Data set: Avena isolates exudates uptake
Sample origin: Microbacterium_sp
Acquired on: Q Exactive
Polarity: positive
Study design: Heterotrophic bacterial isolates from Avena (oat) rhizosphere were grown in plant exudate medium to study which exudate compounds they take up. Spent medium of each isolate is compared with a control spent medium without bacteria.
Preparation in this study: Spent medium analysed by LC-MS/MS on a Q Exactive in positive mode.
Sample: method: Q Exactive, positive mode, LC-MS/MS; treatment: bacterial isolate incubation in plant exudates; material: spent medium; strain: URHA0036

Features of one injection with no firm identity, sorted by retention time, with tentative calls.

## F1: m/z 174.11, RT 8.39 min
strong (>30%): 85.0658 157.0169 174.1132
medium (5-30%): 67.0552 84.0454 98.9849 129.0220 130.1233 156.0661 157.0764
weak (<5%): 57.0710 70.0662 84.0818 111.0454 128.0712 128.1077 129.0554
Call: Unknown.

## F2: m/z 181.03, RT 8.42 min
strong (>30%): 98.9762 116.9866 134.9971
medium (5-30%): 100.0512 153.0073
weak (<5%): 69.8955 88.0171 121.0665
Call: Likely calcium adduct ion: CaC9H10Na+.

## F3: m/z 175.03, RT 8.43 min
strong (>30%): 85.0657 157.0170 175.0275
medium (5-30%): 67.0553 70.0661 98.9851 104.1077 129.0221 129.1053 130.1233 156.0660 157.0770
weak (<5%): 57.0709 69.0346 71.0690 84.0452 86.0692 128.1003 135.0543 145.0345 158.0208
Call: Not annotated.

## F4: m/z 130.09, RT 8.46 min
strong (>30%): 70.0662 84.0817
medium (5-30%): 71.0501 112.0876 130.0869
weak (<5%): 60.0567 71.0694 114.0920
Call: No annotation.

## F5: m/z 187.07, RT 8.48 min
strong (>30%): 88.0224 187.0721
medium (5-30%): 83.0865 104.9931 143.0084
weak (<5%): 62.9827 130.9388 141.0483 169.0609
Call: By mass alone: 169.0609 C7H9N2O3+.

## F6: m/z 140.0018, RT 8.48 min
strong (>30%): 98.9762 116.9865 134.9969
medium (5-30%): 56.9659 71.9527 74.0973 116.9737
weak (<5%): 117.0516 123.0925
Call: Reads as inorganic or metal-containing ion.

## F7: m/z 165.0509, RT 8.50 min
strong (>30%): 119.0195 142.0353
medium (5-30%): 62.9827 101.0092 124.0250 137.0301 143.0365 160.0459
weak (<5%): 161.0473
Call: Likely magnesium adduct ion: MgC6H9N2O2+.

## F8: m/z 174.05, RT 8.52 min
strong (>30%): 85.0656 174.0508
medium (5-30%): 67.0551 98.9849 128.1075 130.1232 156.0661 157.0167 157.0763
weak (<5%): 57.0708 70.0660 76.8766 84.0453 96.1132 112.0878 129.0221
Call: Unassigned.
